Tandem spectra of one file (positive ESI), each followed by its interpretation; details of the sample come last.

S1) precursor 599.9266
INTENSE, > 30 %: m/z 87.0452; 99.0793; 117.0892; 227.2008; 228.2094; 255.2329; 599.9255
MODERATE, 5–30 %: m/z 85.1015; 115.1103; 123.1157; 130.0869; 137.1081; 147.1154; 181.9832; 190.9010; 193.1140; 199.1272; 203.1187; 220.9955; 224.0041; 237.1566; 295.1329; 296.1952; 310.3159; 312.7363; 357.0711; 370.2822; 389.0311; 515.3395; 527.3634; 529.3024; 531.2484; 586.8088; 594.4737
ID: Low-mass fragments fit 137.1081 C8H13N2+, 130.0869 C6H12NO2+, 85.1015 C6H13+. Observed at 546 s.

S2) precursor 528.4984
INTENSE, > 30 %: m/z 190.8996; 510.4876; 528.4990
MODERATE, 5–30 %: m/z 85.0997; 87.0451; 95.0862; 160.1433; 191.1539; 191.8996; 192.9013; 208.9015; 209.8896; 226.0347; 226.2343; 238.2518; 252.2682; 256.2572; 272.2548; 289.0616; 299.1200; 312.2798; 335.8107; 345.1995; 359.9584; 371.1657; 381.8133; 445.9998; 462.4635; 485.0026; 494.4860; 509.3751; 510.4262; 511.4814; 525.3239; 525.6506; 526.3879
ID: Tentative composition C32H66NO4+. Much of the strong signal is not assigned to this ion. Observed at 548 s.

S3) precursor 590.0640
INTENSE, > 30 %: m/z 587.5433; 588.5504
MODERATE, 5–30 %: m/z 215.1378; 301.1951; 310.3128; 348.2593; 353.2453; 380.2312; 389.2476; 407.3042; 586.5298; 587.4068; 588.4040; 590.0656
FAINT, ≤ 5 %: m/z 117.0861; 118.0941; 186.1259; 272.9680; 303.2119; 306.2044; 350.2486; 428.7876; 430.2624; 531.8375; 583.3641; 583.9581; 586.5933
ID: Reads as inorganic or metal-containing ion. (p = 0.80). Observed at 550 s.

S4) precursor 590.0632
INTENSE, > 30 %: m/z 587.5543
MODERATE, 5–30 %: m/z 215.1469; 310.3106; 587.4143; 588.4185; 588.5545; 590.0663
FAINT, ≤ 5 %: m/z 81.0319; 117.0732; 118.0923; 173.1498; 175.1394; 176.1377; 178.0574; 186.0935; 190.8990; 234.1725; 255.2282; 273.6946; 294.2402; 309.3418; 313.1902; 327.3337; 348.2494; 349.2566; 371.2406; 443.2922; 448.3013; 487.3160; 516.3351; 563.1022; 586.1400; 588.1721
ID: Reads as inorganic or metal-containing ion. This scan alone may not settle the call. (p = 0.77). Observed at 551 s.

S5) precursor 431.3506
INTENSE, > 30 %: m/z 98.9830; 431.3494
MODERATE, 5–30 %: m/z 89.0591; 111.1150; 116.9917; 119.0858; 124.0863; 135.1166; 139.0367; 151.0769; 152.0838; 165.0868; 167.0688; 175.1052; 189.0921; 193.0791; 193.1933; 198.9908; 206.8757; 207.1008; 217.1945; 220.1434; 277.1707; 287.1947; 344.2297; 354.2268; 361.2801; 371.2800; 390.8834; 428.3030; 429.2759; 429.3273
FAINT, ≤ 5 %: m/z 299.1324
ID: The ion is C28H47O3+. This scan alone may not settle the call. Much of the strong signal is not assigned to this ion. Observed at 552 s.

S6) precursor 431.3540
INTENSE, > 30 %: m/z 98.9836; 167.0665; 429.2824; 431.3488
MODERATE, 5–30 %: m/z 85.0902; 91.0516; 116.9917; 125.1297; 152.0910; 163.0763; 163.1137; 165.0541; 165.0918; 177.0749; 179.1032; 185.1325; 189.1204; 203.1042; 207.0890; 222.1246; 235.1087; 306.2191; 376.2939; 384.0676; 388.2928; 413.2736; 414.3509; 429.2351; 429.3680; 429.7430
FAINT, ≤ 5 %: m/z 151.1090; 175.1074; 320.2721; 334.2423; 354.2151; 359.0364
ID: The ion is C28H47O3+. This scan alone may not settle the call. Much of the strong signal is not assigned to this ion. Observed at 552 s.

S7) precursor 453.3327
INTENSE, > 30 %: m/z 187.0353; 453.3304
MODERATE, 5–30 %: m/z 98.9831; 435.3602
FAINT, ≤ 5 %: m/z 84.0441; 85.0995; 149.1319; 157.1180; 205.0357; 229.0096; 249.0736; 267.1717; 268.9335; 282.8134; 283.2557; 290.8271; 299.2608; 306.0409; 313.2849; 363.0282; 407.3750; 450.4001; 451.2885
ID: Tentative composition C23H50O6P+. This scan alone may not settle the call. (p = 0.76). Observed at 553 s.
Ranked candidates for C23H49O6P [M+H]+: 2,3-dihydroxypropyl icosyl hydrogen phosphate, CCCCCCCCCCCCCCCCCCCCOP(=O)(O)OCC(O)CO 0.08; CC(C)(CCCCCO)CCCCOCCCCC(C)(C)CCCCOP(=O)(O)O 0.03; none of these 0.89
Annotated peaks: m/z 98.9831 H4O4P+; m/z 149.1319 C11H17+; m/z 187.0353 C4H12O6P+; m/z 267.1717 C12H28O4P+; m/z 453.3304 precursor

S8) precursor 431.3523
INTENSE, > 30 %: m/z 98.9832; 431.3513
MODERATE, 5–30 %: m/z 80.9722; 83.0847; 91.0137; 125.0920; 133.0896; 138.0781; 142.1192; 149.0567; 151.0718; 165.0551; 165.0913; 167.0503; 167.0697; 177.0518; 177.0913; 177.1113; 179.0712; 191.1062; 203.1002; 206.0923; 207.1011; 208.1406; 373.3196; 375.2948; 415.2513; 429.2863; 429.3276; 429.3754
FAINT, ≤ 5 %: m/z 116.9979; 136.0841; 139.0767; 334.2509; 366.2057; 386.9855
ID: The ion is C28H47O3+. This scan alone may not settle the call. Observed at 554 s.

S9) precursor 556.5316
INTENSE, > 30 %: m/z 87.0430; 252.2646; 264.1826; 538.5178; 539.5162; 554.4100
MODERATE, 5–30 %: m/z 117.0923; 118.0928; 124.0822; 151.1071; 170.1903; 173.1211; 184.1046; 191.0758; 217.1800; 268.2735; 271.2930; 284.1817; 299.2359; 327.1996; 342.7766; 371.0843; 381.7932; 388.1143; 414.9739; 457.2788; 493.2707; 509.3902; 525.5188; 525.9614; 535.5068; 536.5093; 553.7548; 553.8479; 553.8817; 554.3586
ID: Neutral losses: H2O to 538.5178. Low-mass fragments fit 170.1903 C11H24N+, 151.1071 C5H15N2O3+, 87.0430 C4H7O2+. Observed at 558 s.

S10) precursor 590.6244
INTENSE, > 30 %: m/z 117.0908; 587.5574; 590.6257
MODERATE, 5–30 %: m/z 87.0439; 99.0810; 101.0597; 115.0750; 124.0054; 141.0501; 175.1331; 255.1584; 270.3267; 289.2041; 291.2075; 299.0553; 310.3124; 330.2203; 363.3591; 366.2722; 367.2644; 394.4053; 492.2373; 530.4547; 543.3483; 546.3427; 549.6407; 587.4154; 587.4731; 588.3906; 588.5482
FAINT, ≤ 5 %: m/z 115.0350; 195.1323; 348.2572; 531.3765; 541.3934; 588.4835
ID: Low-mass fragments fit 99.0810 C6H11O+, 87.0439 C4H7O2+. Observed at 561 s.

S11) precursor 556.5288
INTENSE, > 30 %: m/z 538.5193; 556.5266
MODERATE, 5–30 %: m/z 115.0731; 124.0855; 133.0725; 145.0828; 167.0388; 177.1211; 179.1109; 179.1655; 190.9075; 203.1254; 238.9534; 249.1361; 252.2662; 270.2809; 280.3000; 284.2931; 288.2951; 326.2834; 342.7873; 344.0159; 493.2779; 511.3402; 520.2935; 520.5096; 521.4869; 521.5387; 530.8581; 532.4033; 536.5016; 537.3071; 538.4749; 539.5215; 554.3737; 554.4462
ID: The ion is C34H70NO4+. Observed at 562 s.

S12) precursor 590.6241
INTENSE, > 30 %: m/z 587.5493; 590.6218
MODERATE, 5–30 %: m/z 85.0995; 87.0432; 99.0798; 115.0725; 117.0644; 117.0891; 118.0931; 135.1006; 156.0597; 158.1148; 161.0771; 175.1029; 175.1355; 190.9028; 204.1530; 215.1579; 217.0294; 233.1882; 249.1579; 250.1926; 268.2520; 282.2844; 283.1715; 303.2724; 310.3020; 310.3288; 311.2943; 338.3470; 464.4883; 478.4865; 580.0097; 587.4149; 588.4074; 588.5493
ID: Low-mass fragments fit 135.1006 C6H15O3+, 87.0432 C4H7O2+. Observed at 562 s.

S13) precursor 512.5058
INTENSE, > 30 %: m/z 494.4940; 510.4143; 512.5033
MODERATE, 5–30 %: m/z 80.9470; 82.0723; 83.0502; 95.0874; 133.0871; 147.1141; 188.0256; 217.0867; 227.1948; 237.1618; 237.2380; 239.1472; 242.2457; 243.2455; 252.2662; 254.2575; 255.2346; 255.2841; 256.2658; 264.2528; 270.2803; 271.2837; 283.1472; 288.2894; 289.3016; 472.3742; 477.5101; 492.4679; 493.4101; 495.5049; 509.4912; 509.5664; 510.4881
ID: The ion is C32H66NO3+. This scan alone may not settle the call. Observed at 563 s.

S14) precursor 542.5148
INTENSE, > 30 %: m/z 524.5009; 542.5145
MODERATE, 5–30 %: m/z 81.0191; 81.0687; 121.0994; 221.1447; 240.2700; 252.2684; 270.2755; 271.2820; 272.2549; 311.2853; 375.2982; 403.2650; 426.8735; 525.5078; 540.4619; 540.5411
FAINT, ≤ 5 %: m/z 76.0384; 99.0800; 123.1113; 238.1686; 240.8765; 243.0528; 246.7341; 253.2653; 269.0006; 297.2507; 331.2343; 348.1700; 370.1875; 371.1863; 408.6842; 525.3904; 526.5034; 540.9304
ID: Probably Cer 33:0;O3, C33H67NO4, as [M+H]+. This scan alone may not settle the call. (p = 0.70). Observed at 563 s.
Annotated peaks: m/z 81.0687 C6H9+; m/z 99.0800 C6H11O+; m/z 252.2684 C17H34N+; m/z 524.5009 C33H66NO3+; m/z 542.5145 precursor

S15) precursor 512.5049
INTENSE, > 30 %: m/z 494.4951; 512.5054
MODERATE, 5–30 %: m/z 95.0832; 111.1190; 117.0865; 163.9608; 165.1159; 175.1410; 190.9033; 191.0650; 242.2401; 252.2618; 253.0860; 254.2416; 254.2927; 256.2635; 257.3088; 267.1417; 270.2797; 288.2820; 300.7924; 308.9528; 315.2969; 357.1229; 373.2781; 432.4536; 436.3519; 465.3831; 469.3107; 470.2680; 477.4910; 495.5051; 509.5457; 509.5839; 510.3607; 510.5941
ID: Tentative composition C32H66NO3+. Observed at 564 s.

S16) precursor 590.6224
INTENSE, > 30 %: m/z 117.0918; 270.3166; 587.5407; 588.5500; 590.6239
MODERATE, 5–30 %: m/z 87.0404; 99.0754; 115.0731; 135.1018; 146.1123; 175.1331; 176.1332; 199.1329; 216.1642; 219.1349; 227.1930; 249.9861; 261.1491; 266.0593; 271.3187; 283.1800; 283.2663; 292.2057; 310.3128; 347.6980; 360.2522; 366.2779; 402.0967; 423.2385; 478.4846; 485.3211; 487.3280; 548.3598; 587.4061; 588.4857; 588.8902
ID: Tentative composition C40H80NO+. Much of the strong signal is not assigned to this ion. Observed at 565 s.

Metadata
Source: Homo sapiens
Instrument: maXis
Preparation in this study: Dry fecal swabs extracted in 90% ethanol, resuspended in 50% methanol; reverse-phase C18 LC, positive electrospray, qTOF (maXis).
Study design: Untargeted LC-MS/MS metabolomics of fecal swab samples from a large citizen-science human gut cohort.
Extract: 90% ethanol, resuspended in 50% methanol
Clinical group: unhealthy (not otherwise specified)
Material: feces
Project: AmericanGut3K dataset
Accession: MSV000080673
